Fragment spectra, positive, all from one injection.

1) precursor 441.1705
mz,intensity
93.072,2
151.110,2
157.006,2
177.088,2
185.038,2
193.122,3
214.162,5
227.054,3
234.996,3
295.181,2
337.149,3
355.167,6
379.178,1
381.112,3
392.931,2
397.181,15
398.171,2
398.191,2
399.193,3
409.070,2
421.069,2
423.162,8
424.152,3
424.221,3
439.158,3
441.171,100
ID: Ion formula probably C19H30NaO10+. A better scan would help confirm this. Elutes at 2.6 min.

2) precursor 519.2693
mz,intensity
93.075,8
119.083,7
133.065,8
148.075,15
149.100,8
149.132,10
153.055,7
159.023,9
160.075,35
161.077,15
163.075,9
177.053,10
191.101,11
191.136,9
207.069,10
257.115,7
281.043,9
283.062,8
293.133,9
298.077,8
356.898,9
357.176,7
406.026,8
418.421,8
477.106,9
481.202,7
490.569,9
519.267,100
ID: Ion C27H39N2O8+, likely [M+H]+ of C27H38N2O8; structure open. A better scan would help confirm this. (p = 0.72). Elutes at 2.6 min.
Fragment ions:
519.267 precursor
293.133 C11H21N2O7+
281.043 C16H9O5+
191.101 C7H15N2O4+
177.053 C10H9O3+
163.075 C10H11O2+
160.075 C10H10NO+
153.055 C8H9O3+
149.132 C11H17+
148.075 C9H10NO+
133.065 C9H9O+

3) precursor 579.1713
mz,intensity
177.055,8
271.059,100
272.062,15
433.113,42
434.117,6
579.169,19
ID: [M+H]+ of C27H30O14; a weak lead is Isorhoifolin, CC1OC(OCC2OC(Oc3cc(O)c4c(=O)cc(-c5ccc(O)cc5)oc4c3)C(O)C(O)C2O)C(O)C(O)C1O or something close to it. (p = 0.68). Elutes at 2.6 min.
Ranked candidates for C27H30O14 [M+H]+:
Isorhoifolin, CC1OC(OCC2OC(Oc3cc(O)c4c(=O)cc(-c5ccc(O)cc5)oc4c3)C(O)C(O)C2O)C(O)C(O)C1O (0.68)
none of these (0.32)
Fragment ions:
579.169 precursor
433.113 C21H21O10+ (loss of C6H10O4)
271.059 C15H11O5+
177.055 C10H9O3+

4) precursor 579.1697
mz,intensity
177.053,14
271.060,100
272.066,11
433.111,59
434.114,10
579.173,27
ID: [M+H]+ of C27H30O14; a weak lead is Isorhoifolin, CC1OC(OCC2OC(Oc3cc(O)c4c(=O)cc(-c5ccc(O)cc5)oc4c3)C(O)C(O)C2O)C(O)C(O)C1O or something close to it. (p = 0.68). Elutes at 2.7 min.
Ranked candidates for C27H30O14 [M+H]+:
Isorhoifolin, CC1OC(OCC2OC(Oc3cc(O)c4c(=O)cc(-c5ccc(O)cc5)oc4c3)C(O)C(O)C2O)C(O)C(O)C1O (0.68)
none of these (0.32)
Fragment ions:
579.173 precursor
433.111 C21H21O10+ (loss of C6H10O4)
271.060 C15H11O5+
177.053 C10H9O3+

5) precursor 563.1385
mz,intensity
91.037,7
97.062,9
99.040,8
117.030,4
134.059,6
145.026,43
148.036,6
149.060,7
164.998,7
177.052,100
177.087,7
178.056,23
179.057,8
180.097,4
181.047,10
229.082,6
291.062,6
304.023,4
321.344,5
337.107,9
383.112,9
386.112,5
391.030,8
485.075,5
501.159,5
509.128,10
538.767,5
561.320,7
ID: Ion formula probably C26H27O14+. A better scan would help confirm this. Some main peaks are unassigned, so the spectrum may be mixed. Elutes at 2.7 min.

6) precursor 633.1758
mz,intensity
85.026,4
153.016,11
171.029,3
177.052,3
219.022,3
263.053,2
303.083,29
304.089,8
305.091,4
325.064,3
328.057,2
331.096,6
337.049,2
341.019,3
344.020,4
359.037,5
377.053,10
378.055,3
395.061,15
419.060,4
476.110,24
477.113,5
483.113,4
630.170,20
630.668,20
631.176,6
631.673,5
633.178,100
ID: Likely COc1cc(C2CC(=O)c3c(O)cc(OC4OC(CO)C(O)C(O)C4OC4OC(C)C(O)C(O)C4O)cc3O2)ccc1O or a close isomer (C28H34O15, [M+Na]+). (p = 0.80). Elutes at 2.8 min.
Ranked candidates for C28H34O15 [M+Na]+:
Hesperidin, COc1ccc(C2CC(=O)c3c(O)cc(OC4OC(COC5OC(C)C(O)C(O)C5O)C(O)C(O)C4O)cc3O2)cc1O (0.30)
Neohesperidin, COc1ccc(C2CC(=O)c3c(O)cc(OC4OC(CO)C(O)C(O)C4OC4OC(C)C(O)C(O)C4O)cc3O2)cc1O (0.09)
Clematin, COc1cc(C2CC(=O)c3c(O)cc(OC4OC(COC5OC(C)C(O)C(O)C5O)C(O)C(O)C4O)cc3O2)ccc1O (0.07)
COc1cc(C2CC(=O)c3c(O)cc(OC4OC(CO)C(O)C(O)C4OC4OC(C)C(O)C(O)C4O)cc3O2)ccc1O (0.05)
COc1ccc(C=CC(=O)c2c(O)cc(OC3OC(CO)C(O)C(O)C3OC3OC(C)C(O)C(O)C3O)cc2O)cc1O (0.04)
none of these (0.45)
Fragment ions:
395.061 C17H15O11+
177.052 C8H10NaO3+
171.029 C7H7O5+
153.016 C5H6NaO4+
85.026 C2H6NaO2+

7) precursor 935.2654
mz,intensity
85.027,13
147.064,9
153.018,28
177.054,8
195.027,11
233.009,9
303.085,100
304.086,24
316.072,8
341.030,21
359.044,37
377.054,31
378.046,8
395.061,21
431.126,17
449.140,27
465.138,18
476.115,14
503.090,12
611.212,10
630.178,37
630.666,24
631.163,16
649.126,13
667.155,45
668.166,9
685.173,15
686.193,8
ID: Ion formula probably C39H51O26+. A better scan would help confirm this. (p = 0.78). Elutes at 2.8 min.
Ranked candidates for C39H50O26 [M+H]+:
CC1OC(OC2C(O)C(CO)OC(OCC3OC(Oc4c(-c5ccc(O)c(O)c5)oc5cc(O)cc(O)c5c4=O)C(O)C(O)C3O)C2O)C(O)C(OC2OC(CO)C(O)C(O)C2O)C1O (0.05)
Quercetin 3-sophorotrioside 7-rhamnoside, CC1OC(Oc2cc(O)c3c(=O)c(OC4OC(CO)C(O)C(O)C4OC4OC(CO)C(O)C(O)C4OC4OC(CO)C(O)C(O)C4O)c(-c4ccc(O)c(O)c4)oc3c2)C(O)C(O)C1O (0.04)
CC1OC(OCC2OC(OC3C(OC4C(Oc5c(-c6ccc(O)c(O)c6)oc6cc(O)cc(O)c6c5=O)OC(CO)C(O)C4O)OC(CO)C(O)C3O)C(O)C(O)C2O)C(O)C(O)C1O (0.03)
CC1OC(OCC2OC(Oc3c(-c4ccc(O)c(O)c4)oc4cc(O)cc(O)c4c3=O)C(OC3OC(CO)C(O)C(O)C3OC3OC(CO)C(O)C(O)C3O)C(O)C2O)C(O)C(O)C1O (0.03)
CC1OC(OCC2OC(Oc3c(-c4ccc(O)c(O)c4)oc4cc(OC5OC(CO)C(O)C(O)C5OC5OC(CO)C(O)C(O)C5O)cc(O)c4c3=O)C(O)C(O)C2O)C(O)C(O)C1O (0.03)
none of these (0.82)
Fragment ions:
667.155 C22H35O23+
465.138 C22H25O11+
431.126 C29H19O4+
395.061 C17H15O11+
377.054 C10H17O15+
359.044 C10H15O14+
341.030 C17H9O8+
303.085 C16H15O6+
195.027 C9H7O5+
177.054 C10H9O3+
153.018 C7H5O4+
147.064 C6H11O4+
85.027 C4H5O2+

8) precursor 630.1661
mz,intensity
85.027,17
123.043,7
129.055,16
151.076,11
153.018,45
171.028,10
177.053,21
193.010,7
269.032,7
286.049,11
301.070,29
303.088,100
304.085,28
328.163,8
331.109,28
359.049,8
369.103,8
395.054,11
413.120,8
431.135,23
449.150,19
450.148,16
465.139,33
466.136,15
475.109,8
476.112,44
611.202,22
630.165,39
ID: Tentative formulas, best first: C26H32NO17+, score 0.46. Elutes at 2.8 min.

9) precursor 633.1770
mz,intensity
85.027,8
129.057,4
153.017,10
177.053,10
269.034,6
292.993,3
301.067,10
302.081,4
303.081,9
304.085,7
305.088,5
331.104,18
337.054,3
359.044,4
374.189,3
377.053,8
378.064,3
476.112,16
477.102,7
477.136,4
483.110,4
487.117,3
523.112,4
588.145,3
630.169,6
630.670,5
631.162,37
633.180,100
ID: Ion formula probably C28H34NaO15+. (p = 0.59). Elutes at 2.8 min.
Fragment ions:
633.180 precursor
487.117 C22H24NaO11+ (loss of C6H10O4)
305.088 C12H17O9+
153.017 C7H5O4+

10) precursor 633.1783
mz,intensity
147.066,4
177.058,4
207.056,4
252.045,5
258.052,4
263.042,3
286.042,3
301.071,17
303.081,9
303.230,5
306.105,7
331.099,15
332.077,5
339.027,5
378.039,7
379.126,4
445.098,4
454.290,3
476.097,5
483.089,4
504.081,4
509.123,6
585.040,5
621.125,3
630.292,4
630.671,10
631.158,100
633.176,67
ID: Ion formula probably C28H34NaO15+. Elutes at 2.8 min.

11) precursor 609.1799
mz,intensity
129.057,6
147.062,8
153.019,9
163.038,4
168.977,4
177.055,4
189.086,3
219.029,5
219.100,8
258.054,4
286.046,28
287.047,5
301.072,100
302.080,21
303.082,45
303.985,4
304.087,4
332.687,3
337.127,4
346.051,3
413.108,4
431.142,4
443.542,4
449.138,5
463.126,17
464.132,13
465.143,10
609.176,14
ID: [M+H]+ of C28H32O15; a weak lead is Diosmin, COc1ccc(-c2cc(=O)c3c(O)cc(OC4OC(COC5OC(C)C(O)C(O)C5O)C(O)C(O)C4O)cc3o2)cc1O or something close to it. (p = 0.66). Elutes at 2.9 min.
Ranked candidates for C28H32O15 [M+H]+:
Diosmin, COc1ccc(-c2cc(=O)c3c(O)cc(OC4OC(COC5OC(C)C(O)C(O)C5O)C(O)C(O)C4O)cc3o2)cc1O (0.66)
Diosmetin-7-O-neohesperidoside, COc1ccc(-c2cc(=O)c3c(O)cc(OC4OC(CO)C(O)C(O)C4OC4OC(C)C(O)C(O)C4O)cc3o2)cc1O (0.04)
none of these (0.30)
Fragment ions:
609.176 precursor
463.126 C22H23O11+ (loss of C6H10O4)
449.138 C22H25O10+ (loss of C6H8O5)
413.108 C18H21O11+ (loss of C10H12O4)
303.082 C16H15O6+
301.072 C16H13O6+
219.100 C13H15O3+
219.029 C11H7O5+
177.055 C10H9O3+
163.038 C9H7O3+
153.019 C7H5O4+

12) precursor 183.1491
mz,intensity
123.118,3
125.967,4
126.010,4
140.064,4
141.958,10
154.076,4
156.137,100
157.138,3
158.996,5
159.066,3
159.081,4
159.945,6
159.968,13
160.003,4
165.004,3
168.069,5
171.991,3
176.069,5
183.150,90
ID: Ion C10H19N2O+, likely [M+H]+ of C10H18N2O; structure open. A better scan would help confirm this. (p = 0.92). Elutes at 2.9 min.
Fragment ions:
183.150 precursor
156.137 C9H18NO+ (loss of HCN)

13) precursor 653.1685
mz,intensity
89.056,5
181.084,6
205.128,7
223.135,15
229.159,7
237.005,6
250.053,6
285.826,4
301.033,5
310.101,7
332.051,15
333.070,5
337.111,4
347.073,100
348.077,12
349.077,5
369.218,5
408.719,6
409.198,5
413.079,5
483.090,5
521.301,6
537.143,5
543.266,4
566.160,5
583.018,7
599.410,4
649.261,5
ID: Ion C29H33O17+, likely [M+H]+ of C29H32O17; structure open. A better scan would help confirm this. (p = 0.74). Elutes at 3.0 min.
Fragment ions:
537.143 C21H29O16+ (loss of C8H4O)
413.079 C10H21O17+
409.198 C25H29O5+
347.073 C17H15O8+
337.111 C13H21O10+
301.033 C15H9O7+
229.159 C16H21O+
181.084 C10H13O3+

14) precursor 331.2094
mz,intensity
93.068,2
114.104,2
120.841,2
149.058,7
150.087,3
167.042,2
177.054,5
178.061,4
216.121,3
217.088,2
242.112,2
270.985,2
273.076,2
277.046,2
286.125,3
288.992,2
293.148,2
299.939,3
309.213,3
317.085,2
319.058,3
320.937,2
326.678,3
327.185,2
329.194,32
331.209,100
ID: Ion formula C15H32NaO6+; adduct and structure open. This ion alone may not settle the call. Elutes at 3.0 min.

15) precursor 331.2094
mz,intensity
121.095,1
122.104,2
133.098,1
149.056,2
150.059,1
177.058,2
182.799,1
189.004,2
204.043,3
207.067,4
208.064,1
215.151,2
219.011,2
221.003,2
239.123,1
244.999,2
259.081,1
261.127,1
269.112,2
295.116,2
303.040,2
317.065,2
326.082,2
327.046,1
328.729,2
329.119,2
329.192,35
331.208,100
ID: Ion formula C15H32NaO6+; adduct and structure open. This ion alone may not settle the call. Elutes at 3.0 min.

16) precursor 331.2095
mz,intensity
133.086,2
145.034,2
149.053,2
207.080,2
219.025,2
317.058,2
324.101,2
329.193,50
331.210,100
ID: Ion formula probably C15H32NaO6+. This ion alone may not settle the call. Elutes at 3.0 min.

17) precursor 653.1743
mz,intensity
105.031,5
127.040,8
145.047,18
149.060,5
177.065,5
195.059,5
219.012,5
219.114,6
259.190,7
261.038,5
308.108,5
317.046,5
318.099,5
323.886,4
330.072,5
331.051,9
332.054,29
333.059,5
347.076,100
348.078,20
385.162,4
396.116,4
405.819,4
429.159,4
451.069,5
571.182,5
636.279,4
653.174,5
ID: Ion C29H33O17+, likely [M+H]+ of C29H32O17; structure open. (p = 0.79). Elutes at 3.0 min.
Fragment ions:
653.174 precursor
451.069 C16H19O15+
385.162 C22H25O6+
347.076 C17H15O8+
261.038 C13H9O6+
219.012 C7H7O8+
149.060 C9H9O2+

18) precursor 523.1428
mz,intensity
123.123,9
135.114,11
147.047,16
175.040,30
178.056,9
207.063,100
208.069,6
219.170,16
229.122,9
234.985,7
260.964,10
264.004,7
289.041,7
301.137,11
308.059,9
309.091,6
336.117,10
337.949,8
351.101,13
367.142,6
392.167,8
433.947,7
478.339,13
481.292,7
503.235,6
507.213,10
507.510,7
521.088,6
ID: Ion C24H27O13+, likely [M+H]+ of C24H26O13; structure open. A better scan would help confirm this. (p = 0.92). Elutes at 3.1 min.
Fragment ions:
309.091 C22H13O2+
289.041 C7H13O12+
229.122 C15H17O2+
207.063 C11H11O4+
175.040 C10H7O3+

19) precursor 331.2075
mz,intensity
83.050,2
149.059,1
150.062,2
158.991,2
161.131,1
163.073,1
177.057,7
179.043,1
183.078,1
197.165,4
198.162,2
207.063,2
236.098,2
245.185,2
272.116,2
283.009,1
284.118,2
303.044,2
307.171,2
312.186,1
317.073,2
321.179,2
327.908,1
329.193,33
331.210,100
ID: Ion formula probably C15H32NaO6+. This ion alone may not settle the call. Elutes at 3.1 min.

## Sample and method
Source: Citrus sinensis
Mass spectrometer: maXis 4G
Sample metadata: material: leaf; extract: ethanol (100%)
Title: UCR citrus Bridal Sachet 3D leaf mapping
